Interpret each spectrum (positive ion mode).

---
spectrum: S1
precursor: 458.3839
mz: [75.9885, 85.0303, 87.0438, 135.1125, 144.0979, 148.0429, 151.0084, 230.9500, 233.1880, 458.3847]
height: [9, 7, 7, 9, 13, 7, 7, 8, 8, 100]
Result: Fragments with one fitting formula: 135.1125 C5H15N2O2+, 87.0438 C4H7O2+. Observed at 6.4 min.

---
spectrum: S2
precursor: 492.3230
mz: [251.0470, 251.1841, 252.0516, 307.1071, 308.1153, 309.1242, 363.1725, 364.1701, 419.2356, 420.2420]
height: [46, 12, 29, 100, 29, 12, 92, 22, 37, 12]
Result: Best ion formula, uncertain: C30H42N3O3+. A better scan would help confirm this. Observed at 8.2 min.

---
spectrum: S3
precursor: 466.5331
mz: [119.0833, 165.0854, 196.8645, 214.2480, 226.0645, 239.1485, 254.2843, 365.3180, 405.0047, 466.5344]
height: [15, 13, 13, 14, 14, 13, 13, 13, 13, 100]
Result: Best ion formula, uncertain: C32H68N+. A better scan would help confirm this. Some main peaks are unassigned, so the spectrum may be mixed. Observed at 9.2 min.

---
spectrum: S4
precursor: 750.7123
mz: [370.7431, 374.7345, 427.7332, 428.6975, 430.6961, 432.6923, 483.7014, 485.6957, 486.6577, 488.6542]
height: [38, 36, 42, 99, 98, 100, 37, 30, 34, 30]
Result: Unknown. Observed at 11.5 min.

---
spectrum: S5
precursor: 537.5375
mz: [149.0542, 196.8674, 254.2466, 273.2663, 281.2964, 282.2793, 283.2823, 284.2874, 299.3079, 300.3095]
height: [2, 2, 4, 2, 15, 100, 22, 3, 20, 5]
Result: Best ion formula, uncertain: C34H69N2O2+. A better scan would help confirm this. Estimated probability 0.77. Observed at 12.2 min.
Ranked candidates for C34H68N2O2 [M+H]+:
- N-[2-(hexadecanoylamino)ethyl]hexadecanamide, CCCCCCCCCCCCCCCC(=O)NCCNC(=O)CCCCCCCCCCCCCCC: 0.22
- 2-hexyl-N-[2-(2-hexyldecanoylamino)ethyl]decanamide, CCCCCCCCC(CCCCCC)C(=O)NCCNC(=O)C(CCCCCC)CCCCCCCC: 0.03
- other: 0.75
Assigned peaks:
- 254.2466 C16H32NO+
- 281.2964 C18H37N2+
- 282.2793 C18H36NO+

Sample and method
Organism listed for the study: Porites
Acquired on: maXis
Method: maXis QTOF
Project: Coral Interface Metabolomics
Tags: Coral
MassIVE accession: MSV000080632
